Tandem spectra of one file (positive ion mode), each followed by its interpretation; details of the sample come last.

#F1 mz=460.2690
446.2473 [0.03], 415.2207 [0.10], 378.1391 [0.04], 359.0309 [0.03], 357.2271 [0.03]
348.0403 [0.04], 324.0439 [0.04], 319.0824 [0.04], 296.1084 [0.04], 206.8814 [0.06]
183.0220 [0.04], 173.0823 [0.05], 159.0772 [0.04], 157.1169 [0.04], 147.0621 [0.05]
136.0855 [0.07], 135.0802 [0.68] (C9H11O+), 134.0648 [0.05], 133.0626 [0.10], 129.0495 [0.08]
127.0389 [0.05] (C6H7O3+), 120.0891 [0.17], 119.1130 [0.05], 119.0843 [1.00] (C9H11+), 111.0417 [0.04]
108.0870 [0.06], 107.0840 [0.36] (C8H11+), 103.0509 [0.03]
Which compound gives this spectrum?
Composition C26H38NO6+; not identified further. This scan alone may not settle the call. Observed at 5.4 min.

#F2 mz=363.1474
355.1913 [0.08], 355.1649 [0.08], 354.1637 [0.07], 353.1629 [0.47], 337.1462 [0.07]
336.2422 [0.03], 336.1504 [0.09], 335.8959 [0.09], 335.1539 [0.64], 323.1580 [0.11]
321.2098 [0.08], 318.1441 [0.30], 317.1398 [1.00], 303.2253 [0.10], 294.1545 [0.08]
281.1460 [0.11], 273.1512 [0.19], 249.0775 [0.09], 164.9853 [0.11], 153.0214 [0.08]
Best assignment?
Neutral losses: CO to 335.1539, CH2O2 to 317.1398. Observed at 5.7 min.

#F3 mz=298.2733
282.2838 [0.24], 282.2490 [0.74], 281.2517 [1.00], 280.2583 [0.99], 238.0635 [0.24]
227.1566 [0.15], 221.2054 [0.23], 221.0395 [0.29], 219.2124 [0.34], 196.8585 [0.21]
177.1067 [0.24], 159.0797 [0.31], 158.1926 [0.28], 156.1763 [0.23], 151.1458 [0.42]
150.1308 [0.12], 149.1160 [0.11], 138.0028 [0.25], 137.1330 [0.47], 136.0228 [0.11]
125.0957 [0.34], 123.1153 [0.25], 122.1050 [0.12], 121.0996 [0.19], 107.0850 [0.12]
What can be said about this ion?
Composition C18H36NO2+; not identified further. Observed at 6.4 min.

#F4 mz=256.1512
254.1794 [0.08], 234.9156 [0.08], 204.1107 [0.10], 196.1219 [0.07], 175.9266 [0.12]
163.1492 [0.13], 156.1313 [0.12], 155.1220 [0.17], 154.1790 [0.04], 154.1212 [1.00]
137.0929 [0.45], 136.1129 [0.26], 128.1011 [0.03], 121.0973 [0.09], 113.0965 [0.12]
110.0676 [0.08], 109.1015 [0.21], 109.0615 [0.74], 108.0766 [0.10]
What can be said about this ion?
Unassigned. Observed at 3.5 min.

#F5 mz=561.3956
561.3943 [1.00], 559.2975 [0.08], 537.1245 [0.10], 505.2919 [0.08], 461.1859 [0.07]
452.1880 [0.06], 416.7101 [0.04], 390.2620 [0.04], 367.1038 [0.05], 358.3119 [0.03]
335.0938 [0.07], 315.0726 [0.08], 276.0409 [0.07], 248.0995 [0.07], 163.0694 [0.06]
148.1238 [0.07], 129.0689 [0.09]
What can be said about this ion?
Best ion formula, uncertain: C28H58NaO9+. This ion alone may not settle the call. Observed at 6.5 min.

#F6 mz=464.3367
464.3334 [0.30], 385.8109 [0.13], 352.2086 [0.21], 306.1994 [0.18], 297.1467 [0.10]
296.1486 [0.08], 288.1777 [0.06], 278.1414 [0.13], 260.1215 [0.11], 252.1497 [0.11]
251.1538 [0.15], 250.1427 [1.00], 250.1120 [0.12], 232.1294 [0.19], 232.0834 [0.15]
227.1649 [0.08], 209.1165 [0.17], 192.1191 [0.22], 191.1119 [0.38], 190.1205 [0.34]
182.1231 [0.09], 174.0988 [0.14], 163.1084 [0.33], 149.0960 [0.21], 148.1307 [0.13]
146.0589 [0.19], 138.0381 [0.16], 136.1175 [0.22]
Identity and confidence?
Best ion formula, uncertain: C27H46NO5+. This scan alone may not settle the call. Observed at 8.0 min.

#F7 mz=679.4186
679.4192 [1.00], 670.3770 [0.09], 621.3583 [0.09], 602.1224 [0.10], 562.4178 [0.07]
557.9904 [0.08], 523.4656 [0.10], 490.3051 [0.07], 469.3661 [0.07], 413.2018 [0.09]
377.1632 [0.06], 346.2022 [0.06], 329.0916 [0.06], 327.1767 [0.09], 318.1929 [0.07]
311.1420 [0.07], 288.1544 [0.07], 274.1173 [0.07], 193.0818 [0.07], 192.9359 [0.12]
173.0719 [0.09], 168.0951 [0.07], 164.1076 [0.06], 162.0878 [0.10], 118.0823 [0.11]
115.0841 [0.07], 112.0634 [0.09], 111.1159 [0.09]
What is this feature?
Composition C39H60NaO8+; not identified further. This ion alone may not settle the call. Observed at 7.5 min.

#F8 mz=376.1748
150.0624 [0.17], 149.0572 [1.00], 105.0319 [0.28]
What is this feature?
Composition C20H26NO6+; not identified further. This scan alone may not settle the call. Much of the strong signal is not assigned to this ion. Observed at 5.7 min.

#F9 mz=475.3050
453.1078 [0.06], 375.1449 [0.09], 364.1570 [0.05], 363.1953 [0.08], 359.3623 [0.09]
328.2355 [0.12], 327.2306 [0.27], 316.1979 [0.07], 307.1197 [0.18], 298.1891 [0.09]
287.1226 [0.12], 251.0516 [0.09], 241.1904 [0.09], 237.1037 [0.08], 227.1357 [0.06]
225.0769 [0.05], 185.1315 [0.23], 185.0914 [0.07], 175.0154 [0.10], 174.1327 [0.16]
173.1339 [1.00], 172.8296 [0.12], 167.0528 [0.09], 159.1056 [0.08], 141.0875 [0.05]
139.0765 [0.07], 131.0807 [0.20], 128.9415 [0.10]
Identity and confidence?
Best ion formula, uncertain: C28H43O6+. This ion alone may not settle the call. Observed at 7.3 min.

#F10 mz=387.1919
332.1337 [0.06], 331.1291 [0.47] (C15H24O6P+ (C4H8 lost)), 275.0658 [0.16] (C11H16O6P+ (C8H16 lost)), 231.0780 [0.14] (C10H16O4P+ (C9H16O2 lost)), 227.0476 [0.08] (C10H12O4P+ (C9H20O2 lost))
193.0254 [0.03], 177.0155 [0.03], 176.0171 [0.10], 175.0143 [1.00] (C6H8O4P+), 165.0869 [0.04]
147.1149 [0.03], 101.0582 [0.04] (C5H9O2+)
Identity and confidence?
Best ion formula, uncertain: C19H32O6P+. Observed at 5.3 min.
Possible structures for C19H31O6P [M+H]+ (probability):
- 0.18 CC(C)(C)c1ccc(OP2(=O)OCC(CO)(CO)CO2)c(C(C)(C)C)c1 (in silico)
- 0.82 none of these

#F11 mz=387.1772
361.2654 [0.07], 323.1306 [0.05], 279.8184 [0.07], 242.8784 [0.06], 237.1240 [0.12] (C15H18NaO+ (C5H10O5 lost))
235.0552 [0.09] (C10H12NaO5+ (C10H16O lost)), 219.1025 [0.09] (C13H15O3+ (C7H13NaO3 lost)), 216.9603 [0.06], 209.1079 [0.10], 174.0807 [0.07]
173.0931 [0.24] (C10H14NaO+), 147.0789 [0.08], 145.0605 [0.12], 144.0500 [0.10], 136.0783 [0.29]
135.0786 [1.00] (C7H12NaO+), 128.0617 [0.11], 107.0589 [0.16], 107.0385 [0.09], 95.0346 [0.10] (C2H7O4+)
Which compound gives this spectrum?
Best ion formula, uncertain: C20H28NaO6+. This ion alone may not settle the call. Observed at 4.4 min.

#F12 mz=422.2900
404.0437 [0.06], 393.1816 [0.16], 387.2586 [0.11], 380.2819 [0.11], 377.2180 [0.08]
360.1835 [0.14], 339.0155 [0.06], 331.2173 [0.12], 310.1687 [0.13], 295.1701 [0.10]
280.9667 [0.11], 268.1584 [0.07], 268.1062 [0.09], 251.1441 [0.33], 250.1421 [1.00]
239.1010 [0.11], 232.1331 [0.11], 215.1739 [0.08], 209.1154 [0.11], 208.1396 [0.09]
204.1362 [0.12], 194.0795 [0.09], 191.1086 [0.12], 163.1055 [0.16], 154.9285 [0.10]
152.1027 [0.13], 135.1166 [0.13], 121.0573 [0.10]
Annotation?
Best ion formula, uncertain: C24H40NO5+. Observed at 7.0 min.

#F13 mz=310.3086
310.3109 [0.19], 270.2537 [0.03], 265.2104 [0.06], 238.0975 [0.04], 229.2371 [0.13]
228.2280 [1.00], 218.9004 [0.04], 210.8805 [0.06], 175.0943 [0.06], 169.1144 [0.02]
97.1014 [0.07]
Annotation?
Composition C20H40NO+; not identified further. This scan alone may not settle the call. Much of the strong signal is not assigned to this ion. Observed at 7.8 min.

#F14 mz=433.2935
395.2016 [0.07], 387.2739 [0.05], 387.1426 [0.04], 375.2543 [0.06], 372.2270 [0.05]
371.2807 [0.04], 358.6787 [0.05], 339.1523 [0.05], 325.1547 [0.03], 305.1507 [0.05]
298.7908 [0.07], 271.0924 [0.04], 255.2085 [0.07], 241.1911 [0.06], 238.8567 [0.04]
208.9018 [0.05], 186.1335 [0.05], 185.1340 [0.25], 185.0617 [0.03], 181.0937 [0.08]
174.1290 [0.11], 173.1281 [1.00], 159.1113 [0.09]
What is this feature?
Best ion formula, uncertain: C26H41O5+. Much of the strong signal is not assigned to this ion. Observed at 6.7 min.

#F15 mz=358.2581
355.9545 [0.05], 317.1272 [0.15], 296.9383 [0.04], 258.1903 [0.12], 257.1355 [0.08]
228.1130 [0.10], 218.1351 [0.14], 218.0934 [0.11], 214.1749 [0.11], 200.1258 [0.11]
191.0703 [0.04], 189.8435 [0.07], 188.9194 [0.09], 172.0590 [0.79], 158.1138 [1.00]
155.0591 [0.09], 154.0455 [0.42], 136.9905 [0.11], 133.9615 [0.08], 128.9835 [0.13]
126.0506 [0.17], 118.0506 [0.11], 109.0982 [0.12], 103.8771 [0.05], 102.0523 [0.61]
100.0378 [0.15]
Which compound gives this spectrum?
Best ion formula, uncertain: C19H36NO5+. This scan alone may not settle the call. Much of the strong signal is not assigned to this ion. Observed at 6.5 min.

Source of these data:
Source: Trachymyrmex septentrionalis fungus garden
Acquired on: maXis
Study design: Fungus gardens of the ant Trachymyrmex septentrionalis were extracted and profiled by LC-MS/MS for metabolomics. Samples are numbered fungus garden extracts with no explicit treatment groups, alongside methanol blanks and standard mixes.
Material: fungus garden
Method: C18 UHPLC, maXis Q-TOF ESI
Extract: DCM:MeOH 2:1
Study: 20180213 NSF FGA metadata MassIVE
